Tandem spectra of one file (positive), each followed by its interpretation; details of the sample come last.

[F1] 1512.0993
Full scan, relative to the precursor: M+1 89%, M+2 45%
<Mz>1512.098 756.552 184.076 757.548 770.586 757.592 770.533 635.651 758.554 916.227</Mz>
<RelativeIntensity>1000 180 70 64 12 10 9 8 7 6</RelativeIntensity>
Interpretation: Ion formula C84H157N2O16P2+; adduct and structure open. This ion alone may not settle the call. Retention time: 4.0 min. Energy setting: 20.

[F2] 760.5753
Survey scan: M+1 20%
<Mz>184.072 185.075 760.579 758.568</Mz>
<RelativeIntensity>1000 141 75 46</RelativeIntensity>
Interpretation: Ion formula C42H81NO8P+; adduct and structure open. The selected precursor is its M+2 isotope peak. Retention time: 4.2 min. Energy setting: 20.

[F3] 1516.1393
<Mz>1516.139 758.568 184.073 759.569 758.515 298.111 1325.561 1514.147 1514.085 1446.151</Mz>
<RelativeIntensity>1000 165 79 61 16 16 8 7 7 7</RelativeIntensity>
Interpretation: Ion formula C84H161N2O16P2+; adduct and structure open. This ion alone may not settle the call. Retention time: 4.2 min. Energy setting: 20.

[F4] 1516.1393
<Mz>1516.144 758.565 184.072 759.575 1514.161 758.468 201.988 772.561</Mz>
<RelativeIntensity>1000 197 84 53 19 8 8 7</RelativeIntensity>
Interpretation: Ion formula C84H161N2O16P2+; adduct and structure open. This ion alone may not settle the call. Retention time: 4.2 min. Energy setting: 20.

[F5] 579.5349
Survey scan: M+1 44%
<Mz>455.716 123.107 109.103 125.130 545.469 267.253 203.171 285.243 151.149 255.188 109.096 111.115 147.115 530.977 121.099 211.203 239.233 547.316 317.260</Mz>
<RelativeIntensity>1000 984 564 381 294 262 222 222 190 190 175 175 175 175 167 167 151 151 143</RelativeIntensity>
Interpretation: Ion formula probably C37H71O4+. This scan alone may not settle the call. Retention time: 4.3 min. Energy setting: 20.

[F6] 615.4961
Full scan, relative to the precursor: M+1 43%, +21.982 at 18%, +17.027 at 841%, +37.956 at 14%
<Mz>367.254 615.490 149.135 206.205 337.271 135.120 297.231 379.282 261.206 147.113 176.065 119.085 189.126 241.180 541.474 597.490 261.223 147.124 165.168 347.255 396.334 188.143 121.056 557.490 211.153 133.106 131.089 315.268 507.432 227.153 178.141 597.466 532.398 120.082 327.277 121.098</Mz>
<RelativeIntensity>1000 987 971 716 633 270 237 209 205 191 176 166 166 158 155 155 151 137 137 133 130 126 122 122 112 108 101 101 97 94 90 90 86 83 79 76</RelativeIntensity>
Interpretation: Mass differences fit H2O to 597.490. Low-mass fragments fit 147.124 C5H15N4O+. No formula scored well. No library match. Retention time: 4.6 min. Energy setting: 20.

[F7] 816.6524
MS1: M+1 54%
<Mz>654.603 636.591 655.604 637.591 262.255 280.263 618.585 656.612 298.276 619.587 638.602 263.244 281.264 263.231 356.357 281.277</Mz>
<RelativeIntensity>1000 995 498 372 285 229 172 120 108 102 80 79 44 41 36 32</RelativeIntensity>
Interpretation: A weak lead: HexCer 40:1;O4, C46H89NO10, [M+H]+. Retention time: 4.8 min. Energy setting: 20.
Peak assignments: 262.255 = C18H32N+; 280.263 = C18H34NO+; 298.276 = C18H36NO2+; 618.585 = C40H76NO3+; 636.591 = C40H78NO4+; 637.591 = C44H77O2+; 654.603 = C40H80NO5+; 656.612 = C44H80O3+•

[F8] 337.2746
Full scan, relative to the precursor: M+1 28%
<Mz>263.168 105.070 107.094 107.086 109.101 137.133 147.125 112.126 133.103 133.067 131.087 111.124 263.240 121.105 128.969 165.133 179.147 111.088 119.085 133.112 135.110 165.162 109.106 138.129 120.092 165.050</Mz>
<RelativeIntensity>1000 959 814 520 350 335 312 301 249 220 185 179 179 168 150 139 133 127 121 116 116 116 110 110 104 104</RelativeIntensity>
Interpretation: Ion formula C21H37O3+; adduct and structure open. This scan alone may not settle the call. Some main peaks are unassigned, so the spectrum may be mixed. Retention time: 5.0 min. Energy setting: 20.

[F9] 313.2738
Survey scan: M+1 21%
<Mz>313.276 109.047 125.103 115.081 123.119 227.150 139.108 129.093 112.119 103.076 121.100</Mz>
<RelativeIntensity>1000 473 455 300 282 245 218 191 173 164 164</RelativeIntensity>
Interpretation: Ion formula C19H37O3+; adduct and structure open. May be an in-source fragment. Some main peaks are unassigned, so the spectrum may be mixed. Retention time: 5.1 min. Energy setting: 20.

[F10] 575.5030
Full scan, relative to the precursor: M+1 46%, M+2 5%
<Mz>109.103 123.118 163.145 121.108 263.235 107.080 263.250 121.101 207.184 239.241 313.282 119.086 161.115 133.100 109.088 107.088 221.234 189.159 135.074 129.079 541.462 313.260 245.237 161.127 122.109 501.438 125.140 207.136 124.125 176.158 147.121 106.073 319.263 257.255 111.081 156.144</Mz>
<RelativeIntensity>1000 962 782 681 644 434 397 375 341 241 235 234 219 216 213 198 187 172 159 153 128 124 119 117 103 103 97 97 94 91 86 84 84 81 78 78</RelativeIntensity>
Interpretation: Low-mass fragments fit 121.101 C9H13+, 119.086 C9H11+, 111.081 C7H11O+. No formula scored well. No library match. Retention time: 5.1 min. Energy setting: 20.

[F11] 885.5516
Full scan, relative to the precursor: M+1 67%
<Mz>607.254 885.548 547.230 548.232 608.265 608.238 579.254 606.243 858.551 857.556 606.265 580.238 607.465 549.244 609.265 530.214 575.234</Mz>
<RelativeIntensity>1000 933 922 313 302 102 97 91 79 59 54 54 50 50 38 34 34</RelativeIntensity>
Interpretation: Ion C55H73N4O6+, likely [M+H]+ of C55H72N4O6; structure open. Retention time: 5.1 min. Energy setting: 20.
Possible structures for C55H72N4O6 [M+H]+ (probability): 30% C=CC1=C(C)C2=NC1=CC1=NC(=C(CC)C1=CO)C=c1[nH]c3c(c1C)C(=O)C(C(=O)OC)C=3C1=NC(=C2)C(C)C1CCC(=O)OCC=C(C)CCCC(C)CCCC(C)CCCC(C)C; 7% C=CC1=C(C)C2=NC1=CC1=NC(=CC3=NC4=C(C5=NC(=C2)C(C)C5CCC(=O)OCC=C(C)CCCC(C)CCCC(C)CCCC(C)C)C(O)(C(=O)OC)C(=O)C4=C3C)C(CC)=C1C; 4% C=CC1=C2C=C3N=C(C=c4[nH]c5c(c4C)C(=O)C(C(=O)OC)C=5C4=NC(=CC(=N2)C1=CO)C(C)C4CCC(=O)OCC=C(C)CCCC(C)CCCC(C)CCCC(C)C)C(CC)=C3C; 59% not listed
Peak assignments: 607.254 = C35H35N4O6+; 608.265 = C35H36N4O6+•; 857.556 = C54H73N4O5+ (loss of CO); 885.548 = precursor

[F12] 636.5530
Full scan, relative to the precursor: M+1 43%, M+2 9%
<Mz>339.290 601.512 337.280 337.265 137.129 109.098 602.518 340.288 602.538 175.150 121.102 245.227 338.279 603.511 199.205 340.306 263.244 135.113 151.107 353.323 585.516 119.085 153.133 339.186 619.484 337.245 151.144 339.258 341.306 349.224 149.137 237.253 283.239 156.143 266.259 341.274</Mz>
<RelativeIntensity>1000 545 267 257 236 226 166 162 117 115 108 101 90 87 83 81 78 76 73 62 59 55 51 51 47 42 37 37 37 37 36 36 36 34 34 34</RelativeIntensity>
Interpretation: Ion formula probably C39H74NO5+. This scan alone may not settle the call. Retention time: 5.2 min. Energy setting: 20.

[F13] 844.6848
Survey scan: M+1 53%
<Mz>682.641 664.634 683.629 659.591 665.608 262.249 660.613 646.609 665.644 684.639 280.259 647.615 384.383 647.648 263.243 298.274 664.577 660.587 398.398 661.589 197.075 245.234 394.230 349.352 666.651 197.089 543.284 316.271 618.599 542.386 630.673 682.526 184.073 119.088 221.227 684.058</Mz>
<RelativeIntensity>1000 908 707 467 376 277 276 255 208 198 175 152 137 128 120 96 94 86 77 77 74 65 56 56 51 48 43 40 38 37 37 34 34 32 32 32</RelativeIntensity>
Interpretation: Ion formula probably C48H94NO10+. This scan alone may not settle the call. Retention time: 5.3 min. Energy setting: 20.
Peak assignments: 298.274 = C18H36NO2+; 384.383 = C24H50NO2+; 398.398 = C25H52NO2+; 646.609 = C42H80NO3+; 647.615 = C46H79O+; 647.648 = C47H83+; 660.613 = C39H82NO6+; 664.577 = C37H78NO8+; 665.608 = C42H81O5+; 665.644 = C43H85O4+; 683.629 = C46H83O3+; 684.639 = C46H84O3+•

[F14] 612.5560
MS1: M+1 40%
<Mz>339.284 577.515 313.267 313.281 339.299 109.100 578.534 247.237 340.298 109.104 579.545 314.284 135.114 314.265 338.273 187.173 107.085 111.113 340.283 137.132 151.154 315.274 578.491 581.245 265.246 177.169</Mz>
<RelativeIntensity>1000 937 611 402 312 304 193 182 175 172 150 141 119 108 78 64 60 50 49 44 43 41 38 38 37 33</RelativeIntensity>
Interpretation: Ion formula C37H74NO5+; adduct and structure open. This scan alone may not settle the call. Some main peaks are unassigned, so the spectrum may be mixed. Retention time: 5.4 min. Energy setting: 20.

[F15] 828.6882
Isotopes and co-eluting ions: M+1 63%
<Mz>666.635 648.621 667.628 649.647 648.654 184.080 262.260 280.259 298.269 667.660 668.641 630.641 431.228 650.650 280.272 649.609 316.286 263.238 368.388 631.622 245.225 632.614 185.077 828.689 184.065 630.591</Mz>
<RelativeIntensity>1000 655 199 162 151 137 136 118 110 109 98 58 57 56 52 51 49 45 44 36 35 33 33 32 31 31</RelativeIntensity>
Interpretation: Probably HexCer 42:1;O3, C48H93NO9, as [M+H]+. Retention time: 5.4 min. Energy setting: 20.
Peak assignments: 263.238 = C18H31O+; 316.286 = C18H38NO3+; 368.388 = C24H50NO+; 431.228 = C21H35O9+; 648.621 = C46H80O+•; 648.654 = C47H84+•; 649.609 = C42H81O4+; 649.647 = C43H85O3+; 666.635 = C42H84NO4+; 667.660 = C43H87O4+; 828.689 = precursor

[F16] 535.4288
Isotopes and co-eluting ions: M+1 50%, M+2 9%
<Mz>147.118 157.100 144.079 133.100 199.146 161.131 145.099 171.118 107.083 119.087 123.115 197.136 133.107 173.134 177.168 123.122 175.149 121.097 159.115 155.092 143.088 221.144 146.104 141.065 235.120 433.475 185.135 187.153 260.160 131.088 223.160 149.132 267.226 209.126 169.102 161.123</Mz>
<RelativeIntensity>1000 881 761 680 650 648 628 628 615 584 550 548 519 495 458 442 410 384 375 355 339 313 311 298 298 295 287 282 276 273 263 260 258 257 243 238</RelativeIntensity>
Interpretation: Ion formula probably C40H55+. This scan alone may not settle the call. Some main peaks are unassigned, so the spectrum may be mixed. Retention time: 5.4 min. Energy setting: 20.

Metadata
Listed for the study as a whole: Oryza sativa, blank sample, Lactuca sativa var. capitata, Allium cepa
Mass spectrometer: Waters Xevo G2 Q-Tof
Sample: organism: Helianthus annuus; growth med: soil (promix and vermiculite); tissue: leaf, stem
Study: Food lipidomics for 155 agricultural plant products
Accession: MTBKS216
